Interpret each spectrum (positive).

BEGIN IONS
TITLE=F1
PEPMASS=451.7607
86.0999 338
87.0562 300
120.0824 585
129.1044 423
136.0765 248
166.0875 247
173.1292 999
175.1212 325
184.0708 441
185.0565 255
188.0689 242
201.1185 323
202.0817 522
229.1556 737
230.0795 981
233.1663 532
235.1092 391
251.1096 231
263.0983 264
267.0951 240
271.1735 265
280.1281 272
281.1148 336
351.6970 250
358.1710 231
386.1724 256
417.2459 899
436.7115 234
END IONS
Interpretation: By mass alone: 136.0765 C8H10NO+, 87.0562 C3H7N2O+. Often a marker: 136.0765 (tyrosine immonium); isomers are possible. Formula: undetermined. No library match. Eluted at 3.7 min.

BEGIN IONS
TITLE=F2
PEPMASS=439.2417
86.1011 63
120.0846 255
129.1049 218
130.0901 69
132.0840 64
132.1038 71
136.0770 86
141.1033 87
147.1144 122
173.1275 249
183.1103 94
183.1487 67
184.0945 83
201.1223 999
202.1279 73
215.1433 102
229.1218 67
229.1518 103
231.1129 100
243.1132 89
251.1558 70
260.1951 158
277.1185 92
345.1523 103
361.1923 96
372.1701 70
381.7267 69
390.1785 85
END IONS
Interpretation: Ion formula probably C22H35N2O7+. This scan alone may not settle the call. Eluted at 3.7 min.
Peak assignments: 277.1185: C14H17N2O4+; 231.1129: C13H15N2O2+; 229.1218: C15H17O2+; 215.1433: C15H19O+; 201.1223: C9H17N2O3+; 183.1487: C10H19N2O+; 173.1275: C8H17N2O2+

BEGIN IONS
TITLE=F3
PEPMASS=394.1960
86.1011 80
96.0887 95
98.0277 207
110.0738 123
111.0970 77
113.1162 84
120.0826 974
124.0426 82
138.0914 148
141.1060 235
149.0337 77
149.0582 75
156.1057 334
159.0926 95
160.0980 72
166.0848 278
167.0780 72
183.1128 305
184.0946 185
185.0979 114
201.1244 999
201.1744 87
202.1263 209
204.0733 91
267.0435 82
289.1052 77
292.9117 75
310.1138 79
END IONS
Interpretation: [M+H]+ of C19H27N3O6; a weak lead is Glu-Val-Phe, CC(C)C(NC(=O)C(N)CCC(=O)O)C(=O)NC(Cc1ccccc1)C(=O)O or something close to it. Eluted at 3.7 min.

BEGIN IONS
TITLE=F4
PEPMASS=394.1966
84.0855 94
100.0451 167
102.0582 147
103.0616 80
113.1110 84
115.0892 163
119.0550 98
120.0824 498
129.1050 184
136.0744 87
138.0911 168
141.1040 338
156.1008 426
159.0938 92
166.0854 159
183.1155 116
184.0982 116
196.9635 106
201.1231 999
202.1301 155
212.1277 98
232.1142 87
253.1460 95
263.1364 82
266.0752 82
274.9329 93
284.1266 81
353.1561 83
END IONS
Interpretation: Ion C19H28N3O6+, likely [M+H]+ of C19H27N3O6; structure open. Eluted at 3.7 min.
Ranked candidates for C19H27N3O6 [M+H]+: Glu-Val-Phe, CC(C)C(NC(=O)C(N)CCC(=O)O)C(=O)NC(Cc1ccccc1)C(=O)O, p=7%; Asp-Ile-Phe, CCC(C)C(NC(=O)C(N)CC(=O)O)C(=O)NC(Cc1ccccc1)C(=O)O, p=5%; Asp-Leu-Phe, CC(C)CC(NC(=O)C(N)CC(=O)O)C(=O)NC(Cc1ccccc1)C(=O)O, p=4%; none of these, p=84%
Peak assignments: 284.1266: C17H18NO3+; 266.0752: C11H12N3O5+; 263.1364: C14H19N2O3+; 212.1277: C11H18NO3+; 201.1231: C9H17N2O3+; 183.1155: C14H15+; 166.0854: C9H12NO2+; 156.1008: C8H14NO2+; 138.0911: C8H12NO+; 136.0744: C8H10NO+

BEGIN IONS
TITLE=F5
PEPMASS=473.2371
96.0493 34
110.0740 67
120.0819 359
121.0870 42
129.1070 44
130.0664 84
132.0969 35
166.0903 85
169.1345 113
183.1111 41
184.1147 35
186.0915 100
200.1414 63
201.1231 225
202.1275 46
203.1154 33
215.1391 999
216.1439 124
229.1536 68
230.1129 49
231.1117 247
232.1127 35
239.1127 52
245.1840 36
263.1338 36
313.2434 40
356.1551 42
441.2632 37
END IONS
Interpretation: Ion C24H33N4O6+, likely [M+H]+ of C24H32N4O6; structure open. Eluted at 3.9 min.
Ranked candidates: CC(C)C(NC(=O)C1CCCN1C(=O)C(Cc1ccccc1)NC(=O)C1CCC(=O)N1)C(=O)O as [M+H]+ (in silico), p=17%; CC(C)C(NC(=O)C1CCCN1C(=O)C(Cc1ccccc1)NC(=O)C(N)CCC(=O)O)C(=O)O as [M+H-H2O]+ (in silico), p=3%; none of these, p=80%
Peak assignments: 239.1127: C10H15N4O3+; 231.1117: C13H15N2O2+; 230.1129: C9H16N3O4+; 229.1536: C11H21N2O3+; 215.1391: C10H19N2O3+; 201.1231: C9H17N2O3+; 200.1414: C14H18N+; 186.0915: C12H12NO+; 183.1111: C9H15N2O2+; 169.1345: C9H17N2O+

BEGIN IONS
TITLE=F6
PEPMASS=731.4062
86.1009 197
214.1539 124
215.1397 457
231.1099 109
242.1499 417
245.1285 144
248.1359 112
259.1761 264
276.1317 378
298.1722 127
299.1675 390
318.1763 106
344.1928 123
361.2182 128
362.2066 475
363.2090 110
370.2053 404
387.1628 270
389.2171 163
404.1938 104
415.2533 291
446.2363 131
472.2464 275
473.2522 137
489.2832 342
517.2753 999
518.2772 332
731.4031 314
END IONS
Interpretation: Ion C35H55N8O9+, likely [M+H]+ of C35H54N8O9; structure open. Eluted at 4.0 min.
Peak assignments: 731.4031: C35H55N8O9+ precursor; 318.1763: C12H24N5O5+; 298.1722: C9H24N5O6+; 259.1761: C11H23N4O3+; 245.1285: C14H17N2O2+; 242.1499: C11H20N3O3+; 215.1397: C10H19N2O3+; 214.1539: C10H20N3O2+

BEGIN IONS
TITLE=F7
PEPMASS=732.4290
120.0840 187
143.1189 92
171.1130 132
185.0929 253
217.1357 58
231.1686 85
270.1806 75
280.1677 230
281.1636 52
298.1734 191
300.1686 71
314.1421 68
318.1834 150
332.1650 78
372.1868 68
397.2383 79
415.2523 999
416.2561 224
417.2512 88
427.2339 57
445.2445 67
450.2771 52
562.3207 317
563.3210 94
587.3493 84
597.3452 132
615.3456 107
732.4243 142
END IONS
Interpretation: Ion C36H58N7O9+, likely [M+H]+ of C36H57N7O9; structure open. Eluted at 4.1 min.
Peak assignments: 732.4243: C36H58N7O9+ precursor; 615.3456: C31H47N6O7+; 372.1868: C15H26N5O6+; 318.1834: C22H24NO+; 300.1686: C17H22N3O2+; 281.1636: C18H21N2O+; 280.1677: C19H22NO+; 270.1806: C13H24N3O3+; 231.1686: C11H23N2O3+; 185.0929: C8H13N2O3+; 171.1130: C8H15N2O2+

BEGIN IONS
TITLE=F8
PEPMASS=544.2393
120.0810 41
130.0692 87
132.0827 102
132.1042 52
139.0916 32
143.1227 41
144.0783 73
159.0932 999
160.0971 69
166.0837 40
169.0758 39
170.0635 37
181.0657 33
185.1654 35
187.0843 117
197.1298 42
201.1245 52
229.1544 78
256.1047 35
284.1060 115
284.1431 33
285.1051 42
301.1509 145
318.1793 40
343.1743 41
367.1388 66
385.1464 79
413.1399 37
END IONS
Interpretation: Ion C26H34N5O8+, likely [M+H]+ of C26H33N5O8; structure open. Eluted at 4.1 min.

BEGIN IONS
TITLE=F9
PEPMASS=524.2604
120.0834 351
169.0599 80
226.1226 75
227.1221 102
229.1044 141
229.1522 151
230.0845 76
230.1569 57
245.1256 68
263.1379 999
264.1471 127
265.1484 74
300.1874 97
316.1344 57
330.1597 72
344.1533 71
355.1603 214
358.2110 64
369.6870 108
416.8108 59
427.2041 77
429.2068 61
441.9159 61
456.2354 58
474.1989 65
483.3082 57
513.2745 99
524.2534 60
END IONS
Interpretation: Ion formula probably C30H38NO7+. This scan alone may not settle the call. Eluted at 4.4 min.

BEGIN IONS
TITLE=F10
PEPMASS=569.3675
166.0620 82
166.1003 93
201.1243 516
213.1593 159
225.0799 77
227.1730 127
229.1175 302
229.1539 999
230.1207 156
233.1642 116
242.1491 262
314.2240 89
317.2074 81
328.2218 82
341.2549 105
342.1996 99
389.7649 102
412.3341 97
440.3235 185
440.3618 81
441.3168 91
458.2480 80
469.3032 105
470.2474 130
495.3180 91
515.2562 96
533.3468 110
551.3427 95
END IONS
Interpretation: Ion formula probably C27H49N6O7+. This scan alone may not settle the call. Eluted at 4.6 min.
Peak assignments: 533.3468: C27H45N6O5+ (loss of 2 H2O); 495.3180: C25H43N4O6+ (loss of C2H6N2O); 440.3235: C22H42N5O4+; 412.3341: C26H42N3O+; 341.2549: C17H33N4O3+; 328.2218: C16H30N3O4+; 242.1491: C11H20N3O3+; 233.1642: C14H21N2O+; 229.1539: C11H21N2O3+; 213.1593: C11H21N2O2+; 201.1243: C9H17N2O3+

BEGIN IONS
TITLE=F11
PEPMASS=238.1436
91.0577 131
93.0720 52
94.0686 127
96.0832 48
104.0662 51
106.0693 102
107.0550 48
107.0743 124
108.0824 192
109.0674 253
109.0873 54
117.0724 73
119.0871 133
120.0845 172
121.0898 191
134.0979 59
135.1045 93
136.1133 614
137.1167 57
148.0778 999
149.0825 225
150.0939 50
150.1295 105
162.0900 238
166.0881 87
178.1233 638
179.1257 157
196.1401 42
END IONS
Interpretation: Ion formula probably C13H20NO3+. This scan alone may not settle the call. Some main peaks are unassigned, so the spectrum may be mixed. Eluted at 5.1 min.

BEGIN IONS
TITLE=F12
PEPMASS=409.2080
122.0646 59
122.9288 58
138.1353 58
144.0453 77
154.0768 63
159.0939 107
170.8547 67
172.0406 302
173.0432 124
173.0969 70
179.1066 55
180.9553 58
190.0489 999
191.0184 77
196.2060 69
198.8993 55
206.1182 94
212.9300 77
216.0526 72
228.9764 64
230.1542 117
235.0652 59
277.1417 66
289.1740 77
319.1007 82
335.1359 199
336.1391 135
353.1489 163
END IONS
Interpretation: Ion formula probably C24H29N2O4+. This scan alone may not settle the call. Eluted at 5.6 min.
Peak assignments: 353.1489: C20H21N2O4+ (loss of C4H8); 335.1359: C20H19N2O3+ (loss of C4H10O); 277.1417: C16H21O4+; 230.1542: C15H20NO+; 206.1182: C12H16NO2+; 190.0489: C10H8NO3+; 179.1066: C11H15O2+; 173.0969: C12H13O+; 144.0453: C9H6NO+

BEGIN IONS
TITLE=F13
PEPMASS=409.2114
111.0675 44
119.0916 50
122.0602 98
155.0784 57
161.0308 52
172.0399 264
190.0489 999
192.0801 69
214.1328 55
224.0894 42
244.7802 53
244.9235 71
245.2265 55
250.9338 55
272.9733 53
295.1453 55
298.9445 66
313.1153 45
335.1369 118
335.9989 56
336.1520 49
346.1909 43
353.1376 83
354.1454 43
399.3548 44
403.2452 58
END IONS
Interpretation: Ion C24H29N2O4+, likely [M+H]+ of C24H28N2O4; structure open. Eluted at 5.6 min.
Peak assignments: 335.1369: C20H19N2O3+ (loss of C4H10O); 313.1153: C17H17N2O4+ (loss of C7H12); 224.0894: C11H14NO4+; 192.0801: C14H10N+; 190.0489: C10H8NO3+; 172.0399: C10H6NO2+; 122.0602: C7H8NO+

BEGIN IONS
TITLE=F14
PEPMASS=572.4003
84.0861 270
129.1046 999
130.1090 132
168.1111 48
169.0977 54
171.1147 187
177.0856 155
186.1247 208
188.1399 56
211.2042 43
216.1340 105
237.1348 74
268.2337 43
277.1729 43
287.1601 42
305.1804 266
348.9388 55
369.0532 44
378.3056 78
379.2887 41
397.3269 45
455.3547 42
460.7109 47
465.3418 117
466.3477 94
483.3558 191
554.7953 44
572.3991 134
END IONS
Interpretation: Ion formula probably C28H54N5O7+. This scan alone may not settle the call. Some main peaks are unassigned, so the spectrum may be mixed. Eluted at 5.7 min.

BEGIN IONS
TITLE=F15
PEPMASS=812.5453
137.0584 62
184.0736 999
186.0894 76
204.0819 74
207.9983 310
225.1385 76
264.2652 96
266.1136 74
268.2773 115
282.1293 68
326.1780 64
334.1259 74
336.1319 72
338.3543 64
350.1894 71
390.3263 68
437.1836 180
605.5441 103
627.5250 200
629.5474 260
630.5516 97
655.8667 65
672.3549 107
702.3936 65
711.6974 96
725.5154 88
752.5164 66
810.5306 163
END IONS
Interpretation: Tentatively the lipid PS 38:4 (C44H78NO10P, [M+H]+). Eluted at 5.9 min.
Peak assignments: 752.5164: C42H75NO8P+ (loss of C2H4O2); 629.5474: C41H73O4+; 437.1836: C26H30O4P+; 266.1136: C10H21NO5P+; 207.9983: C5H7NO6P+; 204.0819: C15H10N+; 184.0736: C5H15NO4P+; 137.0584: C8H9O2+

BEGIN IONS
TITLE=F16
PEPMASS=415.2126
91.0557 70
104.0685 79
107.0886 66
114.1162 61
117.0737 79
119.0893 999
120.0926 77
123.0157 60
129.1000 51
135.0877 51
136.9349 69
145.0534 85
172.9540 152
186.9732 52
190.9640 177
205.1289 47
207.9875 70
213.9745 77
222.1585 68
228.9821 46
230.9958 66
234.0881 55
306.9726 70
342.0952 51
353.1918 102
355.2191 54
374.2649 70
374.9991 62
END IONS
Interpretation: Ion formula probably C24H31O6+. Some main peaks are unassigned, so the spectrum may be mixed. Eluted at 5.9 min.

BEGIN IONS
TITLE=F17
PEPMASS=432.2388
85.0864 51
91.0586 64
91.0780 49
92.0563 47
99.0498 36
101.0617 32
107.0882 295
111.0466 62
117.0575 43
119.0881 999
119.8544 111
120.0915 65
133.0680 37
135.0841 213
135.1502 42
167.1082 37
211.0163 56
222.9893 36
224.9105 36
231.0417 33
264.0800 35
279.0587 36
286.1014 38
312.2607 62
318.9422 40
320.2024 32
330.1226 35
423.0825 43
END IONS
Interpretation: Ion formula probably C24H34NO6+. Some main peaks are unassigned, so the spectrum may be mixed. Eluted at 5.9 min.

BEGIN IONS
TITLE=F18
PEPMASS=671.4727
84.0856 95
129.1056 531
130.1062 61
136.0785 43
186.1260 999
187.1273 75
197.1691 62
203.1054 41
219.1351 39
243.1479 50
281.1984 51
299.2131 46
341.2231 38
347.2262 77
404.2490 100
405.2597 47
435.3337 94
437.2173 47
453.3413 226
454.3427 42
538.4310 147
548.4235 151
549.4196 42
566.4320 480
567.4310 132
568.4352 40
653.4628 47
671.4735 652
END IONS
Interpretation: Ion C33H63N6O8+, likely [M+H]+ of C33H62N6O8; structure open. Eluted at 5.9 min.
Peak assignments: 671.4735: C33H63N6O8+ precursor; 653.4628: C33H61N6O7+ (loss of H2O); 566.4320: C28H60N3O8+; 549.4196: C27H57N4O7+; 548.4235: C28H58N3O7+; 404.2490: C17H34N5O6+; 347.2262: C15H31N4O5+; 299.2131: C19H27N2O+; 243.1479: C15H19N2O+; 203.1054: C13H15O2+; 186.1260: C13H16N+

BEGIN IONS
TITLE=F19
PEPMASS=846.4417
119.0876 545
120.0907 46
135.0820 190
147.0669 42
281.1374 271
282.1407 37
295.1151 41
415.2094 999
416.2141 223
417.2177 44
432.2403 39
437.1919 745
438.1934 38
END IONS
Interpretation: Ion formula probably C48H64NO12+. This ion alone may not settle the call. Eluted at 6.1 min.
Peak assignments: 415.2094: C24H31O6+; 295.1151: C15H19O6+; 281.1374: C15H21O5+

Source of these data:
Organism: Homo sapiens
Instrument: maXis
Study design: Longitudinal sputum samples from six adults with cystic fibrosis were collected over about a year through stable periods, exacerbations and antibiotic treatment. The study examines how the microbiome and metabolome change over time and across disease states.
Sample: extract: ethyl acetate and methanol; material: sputum; clinical group: cystic fibrosis; method: Bruker maXis Impact II, C18 reversed-phase LC-MS/MS
Title: Longitudinal CF Sputum Samples
Keywords: Cystic Fibrosis
